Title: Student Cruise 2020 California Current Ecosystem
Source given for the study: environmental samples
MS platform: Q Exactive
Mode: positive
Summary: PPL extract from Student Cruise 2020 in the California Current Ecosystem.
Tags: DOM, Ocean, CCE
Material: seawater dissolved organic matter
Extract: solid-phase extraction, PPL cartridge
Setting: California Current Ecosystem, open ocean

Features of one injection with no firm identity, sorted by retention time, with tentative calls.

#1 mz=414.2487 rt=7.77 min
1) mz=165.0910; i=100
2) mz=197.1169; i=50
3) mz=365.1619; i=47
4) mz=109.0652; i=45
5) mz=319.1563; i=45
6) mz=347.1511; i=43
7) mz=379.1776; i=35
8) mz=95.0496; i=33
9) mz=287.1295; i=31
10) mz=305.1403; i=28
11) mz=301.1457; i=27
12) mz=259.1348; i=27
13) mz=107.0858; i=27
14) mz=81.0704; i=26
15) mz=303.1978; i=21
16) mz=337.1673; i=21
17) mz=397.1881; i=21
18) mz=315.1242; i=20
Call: Likely formula C21H32O7 ([M+NH4]+, ion C21H36NO7+).

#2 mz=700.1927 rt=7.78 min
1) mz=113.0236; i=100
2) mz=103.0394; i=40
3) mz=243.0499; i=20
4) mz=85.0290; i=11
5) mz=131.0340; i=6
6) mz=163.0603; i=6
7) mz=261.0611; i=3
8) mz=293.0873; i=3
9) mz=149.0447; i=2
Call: Likely formula C26H34O21 ([M+NH4]+, ion C26H38NO21+). Likely class: Carboxylic acids and derivatives.
Peak assignments: m/z 243.0499 C10H11O7+; m/z 163.0603 C6H11O5+; m/z 131.0340 C5H7O4+; m/z 113.0236 C5H5O3+; m/z 103.0394 C4H7O3+; m/z 85.0290 C4H5O2+

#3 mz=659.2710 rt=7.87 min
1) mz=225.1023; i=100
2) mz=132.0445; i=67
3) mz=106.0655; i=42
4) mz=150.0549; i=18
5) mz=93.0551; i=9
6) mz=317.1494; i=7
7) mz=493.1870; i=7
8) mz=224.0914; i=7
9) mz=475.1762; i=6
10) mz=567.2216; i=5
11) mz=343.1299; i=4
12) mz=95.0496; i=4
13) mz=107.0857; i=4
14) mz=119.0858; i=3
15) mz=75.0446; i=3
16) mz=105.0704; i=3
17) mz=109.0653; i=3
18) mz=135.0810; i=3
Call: Likely formula C35H38N4O9 ([M+H]+, ion C35H39N4O9+). Likely class: Benzene and substituted derivatives.
Peak assignments: m/z 475.1762 C28H27O7+ loss of C7H12N4O2; m/z 317.1494 C17H21N2O4+; m/z 225.1023 C14H13N2O+; m/z 150.0549 C8H8NO2+; m/z 132.0445 C8H6NO+; m/z 106.0655 C7H8N+; m/z 93.0551 C3H9O3+
Structure candidates for C35H38N4O9 [M+H]+, most likely first: O=C(Nc1ccc(Cc2ccc(NC(=O)OCC(O)CO)cc2)cc1)Nc1ccc(Cc2ccc(NC(=O)OCC(O)CO)cc2)cc1 (in silico) (0.20); none of these (0.80)

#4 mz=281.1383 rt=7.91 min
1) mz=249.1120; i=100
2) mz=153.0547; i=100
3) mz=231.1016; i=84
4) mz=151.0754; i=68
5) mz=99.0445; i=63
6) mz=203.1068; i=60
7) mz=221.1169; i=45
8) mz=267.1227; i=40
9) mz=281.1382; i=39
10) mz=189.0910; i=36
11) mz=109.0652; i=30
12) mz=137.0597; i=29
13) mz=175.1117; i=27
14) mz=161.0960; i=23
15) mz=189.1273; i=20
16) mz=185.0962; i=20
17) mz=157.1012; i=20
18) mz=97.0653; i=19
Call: Likely formula C15H20O5 ([M+H]+, ion C15H21O5+).
Peak assignments: m/z 281.1382 C15H21O5+ precursor; m/z 267.1227 C14H19O5+ loss of CH2; m/z 249.1120 C14H17O4+ loss of CH4O; m/z 231.1016 C14H15O3+ loss of CH6O2; m/z 221.1169 C13H17O3+ loss of C2H4O2; m/z 203.1068 C13H15O2+ loss of C2H6O3; m/z 189.1273 C13H17O+ loss of C2H4O4; m/z 189.0910 C12H13O2+ loss of C3H8O3; m/z 185.0962 C13H13O+ loss of C2H8O4; m/z 175.1117 C12H15O+ loss of C3H6O4; m/z 161.0960 C11H13O+ loss of C4H8O4; m/z 157.1012 C12H13+ loss of C3H8O5; m/z 153.0547 C8H9O3+ loss of C7H12O2; m/z 151.0754 C9H11O2+ loss of C6H10O3; m/z 137.0597 C8H9O2+ loss of C7H12O3; m/z 109.0652 C7H9O+ loss of C8H12O4; m/z 99.0445 C5H7O2+ loss of C10H14O3; m/z 97.0653 C6H9O+ loss of C9H12O4

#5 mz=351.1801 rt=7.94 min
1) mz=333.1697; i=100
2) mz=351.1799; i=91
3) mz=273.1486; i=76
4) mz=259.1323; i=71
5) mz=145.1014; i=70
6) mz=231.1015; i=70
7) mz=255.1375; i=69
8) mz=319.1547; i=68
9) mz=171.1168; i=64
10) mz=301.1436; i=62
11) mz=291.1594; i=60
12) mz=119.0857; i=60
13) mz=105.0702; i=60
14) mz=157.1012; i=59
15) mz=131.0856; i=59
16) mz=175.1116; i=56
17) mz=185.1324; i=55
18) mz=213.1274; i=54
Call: Likely formula C19H26O6 ([M+H]+, ion C19H27O6+).
Peak assignments: m/z 351.1799 C19H27O6+ precursor; m/z 333.1697 C19H25O5+ loss of H2O; m/z 319.1547 C18H23O5+ loss of CH4O; m/z 301.1436 C18H21O4+ loss of CH6O2; m/z 291.1594 C17H23O4+ loss of C2H4O2; m/z 273.1486 C17H21O3+ loss of C2H6O3; m/z 231.1015 C14H15O3+ loss of C5H12O3; m/z 213.1274 C15H17O+ loss of C4H10O5; m/z 185.1324 C14H17+ loss of C5H10O6; m/z 175.1116 C12H15O+ loss of C7H12O5; m/z 171.1168 C13H15+ loss of C6H12O6; m/z 157.1012 C12H13+ loss of C7H14O6; m/z 145.1014 C11H13+; m/z 131.0856 C10H11+; m/z 119.0857 C9H11+; m/z 105.0702 C8H9+

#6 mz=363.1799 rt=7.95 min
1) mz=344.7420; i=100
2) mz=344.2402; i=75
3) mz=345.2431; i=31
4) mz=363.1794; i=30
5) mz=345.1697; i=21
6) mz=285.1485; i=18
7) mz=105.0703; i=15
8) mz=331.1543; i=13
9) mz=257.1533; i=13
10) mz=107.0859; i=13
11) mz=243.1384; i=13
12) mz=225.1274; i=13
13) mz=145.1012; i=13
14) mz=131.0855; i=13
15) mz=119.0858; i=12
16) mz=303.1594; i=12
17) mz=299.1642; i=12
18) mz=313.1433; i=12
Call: Likely formula C20H26O6 ([M+H]+, ion C20H27O6+).
Peak assignments: m/z 363.1794 C20H27O6+ precursor; m/z 345.1697 C20H25O5+ loss of H2O; m/z 331.1543 C19H23O5+ loss of CH4O; m/z 313.1433 C19H21O4+ loss of CH6O2; m/z 303.1594 C18H23O4+ loss of C2H4O2; m/z 299.1642 C19H23O3+ loss of CH2O2 + H2O; m/z 285.1485 C18H21O3+ loss of C2H6O3; m/z 243.1384 C16H19O2+ loss of C4H8O4; m/z 225.1274 C16H17O+ loss of C4H10O5; m/z 145.1012 C11H13+; m/z 131.0855 C10H11+; m/z 119.0858 C9H11+; m/z 107.0859 C8H11+; m/z 105.0703 C8H9+

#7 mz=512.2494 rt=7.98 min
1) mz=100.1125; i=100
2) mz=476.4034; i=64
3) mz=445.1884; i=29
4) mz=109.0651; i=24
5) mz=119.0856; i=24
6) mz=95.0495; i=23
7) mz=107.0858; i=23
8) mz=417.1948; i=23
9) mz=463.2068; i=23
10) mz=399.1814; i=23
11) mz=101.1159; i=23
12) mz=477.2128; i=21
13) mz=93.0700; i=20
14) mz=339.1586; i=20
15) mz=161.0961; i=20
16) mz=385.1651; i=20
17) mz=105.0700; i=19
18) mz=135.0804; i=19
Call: Tentative composition C25H38NO10+. This scan alone may not settle the call.
Peak assignments: m/z 477.2128 C25H33O9+ loss of H2O + NH3; m/z 445.1884 C24H29O8+ loss of CH9NO2; m/z 399.1814 C23H27O6+ loss of C2H11NO4; m/z 385.1651 C22H25O6+ loss of C3H13NO4; m/z 161.0961 C11H13O+; m/z 135.0804 C9H11O+; m/z 119.0856 C9H11+; m/z 109.0651 C7H9O+; m/z 107.0858 C8H11+; m/z 105.0700 C8H9+; m/z 95.0495 C6H7O+; m/z 93.0700 C7H9+

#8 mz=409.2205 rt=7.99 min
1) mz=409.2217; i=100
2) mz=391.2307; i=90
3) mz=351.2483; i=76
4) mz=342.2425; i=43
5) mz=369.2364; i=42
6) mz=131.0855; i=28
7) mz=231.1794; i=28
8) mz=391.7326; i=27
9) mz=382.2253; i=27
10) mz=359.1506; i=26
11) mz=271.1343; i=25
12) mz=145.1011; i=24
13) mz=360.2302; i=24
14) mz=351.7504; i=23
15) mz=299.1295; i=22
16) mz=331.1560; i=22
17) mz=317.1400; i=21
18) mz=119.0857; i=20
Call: By mass alone: 145.1011 C11H13+, 131.0855 C10H11+, 119.0857 C9H11+. No confident formula. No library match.

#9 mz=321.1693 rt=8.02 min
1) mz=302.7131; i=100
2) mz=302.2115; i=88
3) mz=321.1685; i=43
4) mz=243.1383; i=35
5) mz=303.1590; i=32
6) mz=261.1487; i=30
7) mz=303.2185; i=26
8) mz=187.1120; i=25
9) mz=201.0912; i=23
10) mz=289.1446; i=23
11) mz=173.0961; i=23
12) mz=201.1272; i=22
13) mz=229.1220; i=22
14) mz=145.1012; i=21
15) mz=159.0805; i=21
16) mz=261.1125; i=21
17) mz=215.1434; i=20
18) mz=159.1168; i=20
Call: Likely formula C18H24O5 ([M+H]+, ion C18H25O5+).
Peak assignments: m/z 321.1685 C18H25O5+ precursor; m/z 303.1590 C18H23O4+ loss of H2O; m/z 289.1446 C17H21O4+ loss of CH4O; m/z 261.1487 C16H21O3+ loss of C2H4O2; m/z 261.1125 C15H17O4+ loss of C3H8O; m/z 243.1383 C16H19O2+ loss of C2H6O3; m/z 229.1220 C15H17O2+ loss of C3H8O3; m/z 215.1434 C15H19O+ loss of C3H6O4; m/z 201.1272 C14H17O+ loss of C4H8O4; m/z 201.0912 C13H13O2+ loss of C5H12O3; m/z 187.1120 C13H15O+ loss of C5H10O4; m/z 173.0961 C12H13O+ loss of C6H12O4; m/z 159.1168 C12H15+ loss of C6H10O5; m/z 159.0805 C11H11O+ loss of C7H14O4; m/z 145.1012 C11H13+ loss of C7H12O5

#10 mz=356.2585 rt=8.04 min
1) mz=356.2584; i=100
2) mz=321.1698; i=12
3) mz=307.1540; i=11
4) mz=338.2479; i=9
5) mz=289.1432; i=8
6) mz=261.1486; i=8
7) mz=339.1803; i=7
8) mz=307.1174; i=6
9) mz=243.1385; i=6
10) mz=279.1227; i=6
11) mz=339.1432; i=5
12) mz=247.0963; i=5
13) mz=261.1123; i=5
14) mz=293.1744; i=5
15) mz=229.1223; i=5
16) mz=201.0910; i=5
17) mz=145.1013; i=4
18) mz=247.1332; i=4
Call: Tentative composition C23H34NO2+.

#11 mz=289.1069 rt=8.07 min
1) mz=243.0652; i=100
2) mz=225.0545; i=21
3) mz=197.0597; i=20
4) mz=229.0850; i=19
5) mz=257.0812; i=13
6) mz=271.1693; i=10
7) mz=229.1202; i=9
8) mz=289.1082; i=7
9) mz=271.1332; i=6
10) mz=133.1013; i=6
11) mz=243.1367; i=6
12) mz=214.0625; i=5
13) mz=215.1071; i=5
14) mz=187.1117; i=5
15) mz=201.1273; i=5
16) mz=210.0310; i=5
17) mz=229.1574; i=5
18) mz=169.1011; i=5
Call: Likely formula C16H16O5 ([M+H]+, ion C16H17O5+).
Peak assignments: m/z 289.1082 C16H17O5+ precursor; m/z 257.0812 C15H13O4+ loss of CH4O; m/z 243.0652 C14H11O4+ loss of C2H6O; m/z 225.0545 C14H9O3+ loss of C2H8O2; m/z 215.1071 C14H15O2+ loss of C2H2O3; m/z 201.1273 C14H17O+ loss of C2O4; m/z 197.0597 C13H9O2+ loss of C3H8O3; m/z 187.1117 C13H15O+ loss of C3H2O4; m/z 169.1011 C13H13+ loss of C3H4O5; m/z 133.1013 C10H13+ loss of C6H4O5

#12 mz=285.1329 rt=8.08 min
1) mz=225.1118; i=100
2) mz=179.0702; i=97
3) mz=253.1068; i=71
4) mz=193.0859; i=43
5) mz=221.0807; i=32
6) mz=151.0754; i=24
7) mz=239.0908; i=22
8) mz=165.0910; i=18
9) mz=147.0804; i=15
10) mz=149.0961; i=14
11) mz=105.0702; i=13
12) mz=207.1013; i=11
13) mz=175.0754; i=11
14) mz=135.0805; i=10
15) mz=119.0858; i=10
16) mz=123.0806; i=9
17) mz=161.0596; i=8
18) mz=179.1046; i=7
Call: Likely formula C14H20O6 ([M+H]+, ion C14H21O6+).
Peak assignments: m/z 221.0807 C12H13O4+ loss of C2H8O2; m/z 207.1013 C12H15O3+ loss of C2H6O3; m/z 193.0859 C11H13O3+ loss of C3H8O3; m/z 179.0702 C10H11O3+ loss of C4H10O3; m/z 175.0754 C11H11O2+ loss of C3H10O4; m/z 165.0910 C10H13O2+ loss of C4H8O4; m/z 151.0754 C9H11O2+ loss of C5H10O4; m/z 149.0961 C10H13O+ loss of C4H8O5; m/z 147.0804 C10H11O+ loss of C4H10O5; m/z 135.0805 C9H11O+ loss of C5H10O5; m/z 123.0806 C8H11O+ loss of C6H10O5; m/z 119.0858 C9H11+ loss of C5H10O6; m/z 105.0702 C8H9+ loss of C6H12O6

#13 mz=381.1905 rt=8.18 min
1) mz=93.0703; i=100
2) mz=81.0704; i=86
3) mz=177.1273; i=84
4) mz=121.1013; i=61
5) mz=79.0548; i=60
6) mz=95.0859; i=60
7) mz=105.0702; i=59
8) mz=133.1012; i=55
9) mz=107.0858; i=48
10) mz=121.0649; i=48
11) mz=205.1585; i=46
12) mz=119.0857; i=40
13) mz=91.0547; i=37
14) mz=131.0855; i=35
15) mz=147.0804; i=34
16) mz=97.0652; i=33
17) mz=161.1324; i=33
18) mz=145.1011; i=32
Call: Tentative composition C20H29O7+.
Peak assignments: m/z 205.1585 C14H21O+ loss of C6H8O6; m/z 177.1273 C12H17O+; m/z 161.1324 C12H17+; m/z 147.0804 C10H11O+; m/z 145.1011 C11H13+; m/z 133.1012 C10H13+; m/z 131.0855 C10H11+; m/z 121.1013 C9H13+; m/z 121.0649 C8H9O+; m/z 119.0857 C9H11+; m/z 107.0858 C8H11+; m/z 105.0702 C8H9+; m/z 97.0652 C6H9O+; m/z 95.0859 C7H11+; m/z 93.0703 C7H9+; m/z 91.0547 C7H7+; m/z 81.0704 C6H9+; m/z 79.0548 C6H7+

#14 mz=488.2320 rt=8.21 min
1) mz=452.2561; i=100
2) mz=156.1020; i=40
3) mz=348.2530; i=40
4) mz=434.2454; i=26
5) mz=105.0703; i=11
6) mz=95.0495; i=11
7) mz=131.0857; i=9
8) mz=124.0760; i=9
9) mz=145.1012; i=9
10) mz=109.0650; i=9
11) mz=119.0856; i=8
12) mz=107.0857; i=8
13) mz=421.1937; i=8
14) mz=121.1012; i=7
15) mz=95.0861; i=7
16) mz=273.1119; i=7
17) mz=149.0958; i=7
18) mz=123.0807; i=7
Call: Neutral losses: HCl to 452.2561. By mass alone: 145.1012 C11H13+, 131.0857 C10H11+, 124.0760 C7H10NO+, 123.0807 C8H11O+, 121.1012 C9H13+, 119.0856 C9H11+, 109.0650 C7H9O+, 107.0857 C8H11+, 105.0703 C8H9+, 95.0861 C7H11+, 95.0495 C6H7O+. No confident formula. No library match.

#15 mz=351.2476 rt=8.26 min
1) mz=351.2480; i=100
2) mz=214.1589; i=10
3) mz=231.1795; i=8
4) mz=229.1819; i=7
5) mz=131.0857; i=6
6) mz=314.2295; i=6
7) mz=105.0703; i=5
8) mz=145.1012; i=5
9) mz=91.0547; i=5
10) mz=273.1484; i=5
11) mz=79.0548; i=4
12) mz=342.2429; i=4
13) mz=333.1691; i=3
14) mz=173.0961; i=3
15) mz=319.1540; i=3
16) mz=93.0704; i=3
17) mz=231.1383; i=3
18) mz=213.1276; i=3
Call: By mass alone: 145.1012 C11H13+, 131.0857 C10H11+, 105.0703 C8H9+, 93.0704 C7H9+, 91.0547 C7H7+, 79.0548 C6H7+. Often a marker: 91.0547 (benzyl or tropylium); isomers are possible. No confident formula. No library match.

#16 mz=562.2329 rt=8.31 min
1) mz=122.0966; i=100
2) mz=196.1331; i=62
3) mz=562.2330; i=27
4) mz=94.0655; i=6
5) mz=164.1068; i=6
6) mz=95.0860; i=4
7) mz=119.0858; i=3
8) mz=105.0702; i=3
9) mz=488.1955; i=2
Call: By mass alone: 122.0966 C8H12N+, 94.0655 C6H8N+. No confident formula. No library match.

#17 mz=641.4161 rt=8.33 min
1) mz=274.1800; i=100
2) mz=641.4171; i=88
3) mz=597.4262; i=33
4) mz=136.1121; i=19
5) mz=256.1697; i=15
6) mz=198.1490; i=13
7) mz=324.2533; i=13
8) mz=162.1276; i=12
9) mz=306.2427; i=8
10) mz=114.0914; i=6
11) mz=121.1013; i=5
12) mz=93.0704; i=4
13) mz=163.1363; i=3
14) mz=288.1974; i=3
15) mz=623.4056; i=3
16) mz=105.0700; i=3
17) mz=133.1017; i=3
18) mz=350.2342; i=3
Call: Tentative composition C37H57N2O7+.
Peak assignments: m/z 641.4171 C37H57N2O7+ precursor; m/z 597.4262 C36H57N2O5+ loss of CO2; m/z 324.2533 C19H34NO3+; m/z 306.2427 C19H32NO2+; m/z 274.1800 C17H24NO2+; m/z 256.1697 C17H22NO+; m/z 198.1490 C11H20NO2+; m/z 162.1276 C11H16N+; m/z 136.1121 C9H14N+; m/z 121.1013 C9H13+; m/z 114.0914 C6H12NO+

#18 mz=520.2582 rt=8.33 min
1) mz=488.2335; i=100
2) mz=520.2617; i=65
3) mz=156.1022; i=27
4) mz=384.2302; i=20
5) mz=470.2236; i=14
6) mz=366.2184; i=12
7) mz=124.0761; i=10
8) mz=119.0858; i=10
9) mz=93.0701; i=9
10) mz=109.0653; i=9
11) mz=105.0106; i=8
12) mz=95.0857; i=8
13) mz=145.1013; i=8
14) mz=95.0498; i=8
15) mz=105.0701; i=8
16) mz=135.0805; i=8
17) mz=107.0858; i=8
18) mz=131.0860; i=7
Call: Neutral losses: CH4O to 488.2335. By mass alone: 156.1022 C8H14NO2+, 145.1013 C11H13+, 135.0805 C9H11O+, 131.0860 C10H11+, 124.0761 C7H10NO+, 119.0858 C9H11+, 109.0653 C7H9O+, 107.0858 C8H11+, 105.0701 C8H9+, 95.0857 C7H11+, 95.0498 C6H7O+, 93.0701 C7H9+. Candidate ion formulas, none certain: C33H34N3O3+ (92% of fragment height). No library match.

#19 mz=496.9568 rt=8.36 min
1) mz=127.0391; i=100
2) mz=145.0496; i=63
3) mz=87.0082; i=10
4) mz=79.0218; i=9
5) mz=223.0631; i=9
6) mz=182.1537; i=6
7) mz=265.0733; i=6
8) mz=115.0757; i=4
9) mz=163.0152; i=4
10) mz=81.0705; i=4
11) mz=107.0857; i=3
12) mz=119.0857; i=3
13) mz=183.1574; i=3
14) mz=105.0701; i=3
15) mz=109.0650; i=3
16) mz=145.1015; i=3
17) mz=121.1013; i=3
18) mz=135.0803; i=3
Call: By mass alone: 127.0391 C6H7O3+, 87.0082 C3H3O3+. No confident formula. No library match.

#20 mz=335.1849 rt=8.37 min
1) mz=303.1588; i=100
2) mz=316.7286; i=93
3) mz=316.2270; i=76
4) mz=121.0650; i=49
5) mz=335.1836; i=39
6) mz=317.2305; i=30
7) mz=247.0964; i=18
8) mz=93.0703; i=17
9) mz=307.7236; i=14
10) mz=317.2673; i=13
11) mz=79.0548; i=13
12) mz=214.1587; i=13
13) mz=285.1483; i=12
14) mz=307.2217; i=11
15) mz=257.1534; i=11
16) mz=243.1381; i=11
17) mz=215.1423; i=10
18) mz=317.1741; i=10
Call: Ion formula C19H27O5+; adduct and structure open.

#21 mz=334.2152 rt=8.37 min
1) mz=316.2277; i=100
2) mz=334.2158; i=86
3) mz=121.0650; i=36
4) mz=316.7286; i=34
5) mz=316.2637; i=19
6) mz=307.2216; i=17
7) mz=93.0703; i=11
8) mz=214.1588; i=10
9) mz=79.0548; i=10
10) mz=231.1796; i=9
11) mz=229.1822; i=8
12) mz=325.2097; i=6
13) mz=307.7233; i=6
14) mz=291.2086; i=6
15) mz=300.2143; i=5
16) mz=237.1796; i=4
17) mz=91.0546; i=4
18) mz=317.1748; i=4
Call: By mass alone: 121.0650 C8H9O+, 93.0703 C7H9+, 79.0548 C6H7+. No confident formula. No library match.

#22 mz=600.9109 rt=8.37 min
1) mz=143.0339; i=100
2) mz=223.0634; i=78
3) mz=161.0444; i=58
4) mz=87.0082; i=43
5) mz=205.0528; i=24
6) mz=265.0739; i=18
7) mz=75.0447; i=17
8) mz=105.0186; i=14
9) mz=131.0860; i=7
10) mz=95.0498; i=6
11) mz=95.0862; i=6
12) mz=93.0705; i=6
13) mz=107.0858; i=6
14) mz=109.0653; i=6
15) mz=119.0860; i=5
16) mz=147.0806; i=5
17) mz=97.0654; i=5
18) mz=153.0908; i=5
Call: By mass alone: 131.0860 C10H11+, 119.0860 C9H11+, 109.0653 C7H9O+, 107.0858 C8H11+, 105.0186 C3H5O4+, 97.0654 C6H9O+, 95.0862 C7H11+, 95.0498 C6H7O+, 93.0705 C7H9+, 87.0082 C3H3O3+, 75.0447 C3H7O2+. No confident formula. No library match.

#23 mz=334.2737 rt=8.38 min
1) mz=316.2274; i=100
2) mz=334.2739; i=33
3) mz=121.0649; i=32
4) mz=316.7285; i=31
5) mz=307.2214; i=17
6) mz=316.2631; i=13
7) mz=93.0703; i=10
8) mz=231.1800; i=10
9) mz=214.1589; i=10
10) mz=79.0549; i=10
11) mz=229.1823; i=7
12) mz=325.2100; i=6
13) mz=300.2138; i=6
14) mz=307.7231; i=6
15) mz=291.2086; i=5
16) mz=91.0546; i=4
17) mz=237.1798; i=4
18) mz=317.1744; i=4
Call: Ion formula C21H36NO2+; adduct and structure open.

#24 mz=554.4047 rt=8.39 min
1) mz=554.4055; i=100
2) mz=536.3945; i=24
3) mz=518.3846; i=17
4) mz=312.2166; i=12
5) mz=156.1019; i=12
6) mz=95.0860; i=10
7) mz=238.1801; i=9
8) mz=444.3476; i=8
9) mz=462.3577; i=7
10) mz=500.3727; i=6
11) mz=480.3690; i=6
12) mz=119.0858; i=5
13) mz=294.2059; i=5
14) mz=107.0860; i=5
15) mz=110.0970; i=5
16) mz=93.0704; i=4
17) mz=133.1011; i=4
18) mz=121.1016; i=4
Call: Likely formula C31H55NO7 ([M+H]+, ion C31H56NO7+).
Peak assignments: m/z 554.4055 C31H56NO7+ precursor; m/z 536.3945 C31H54NO6+ loss of H2O; m/z 518.3846 C31H52NO5+ loss of 2 H2O; m/z 480.3690 C28H50NO5+ loss of C3H6O2; m/z 462.3577 C28H48NO4+ loss of C3H8O3; m/z 444.3476 C28H46NO3+ loss of C3H10O4; m/z 238.1801 C14H24NO2+; m/z 156.1019 C8H14NO2+; m/z 133.1011 C10H13+; m/z 121.1016 C9H13+; m/z 119.0858 C9H11+; m/z 110.0970 C7H12N+; m/z 107.0860 C8H11+; m/z 95.0860 C7H11+; m/z 93.0704 C7H9+

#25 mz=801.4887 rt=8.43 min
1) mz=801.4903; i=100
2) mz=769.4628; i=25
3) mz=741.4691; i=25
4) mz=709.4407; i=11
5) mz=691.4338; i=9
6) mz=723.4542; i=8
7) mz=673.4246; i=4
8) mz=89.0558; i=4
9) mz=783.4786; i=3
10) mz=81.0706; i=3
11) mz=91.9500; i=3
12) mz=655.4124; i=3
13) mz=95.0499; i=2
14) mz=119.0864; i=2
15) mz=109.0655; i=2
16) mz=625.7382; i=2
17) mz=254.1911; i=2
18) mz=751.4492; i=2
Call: Neutral losses: C2H4O2 to 741.4691. By mass alone: 119.0864 C9H11+, 109.0655 C7H9O+, 95.0499 C6H7O+, 81.0706 C6H9+. No confident formula. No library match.
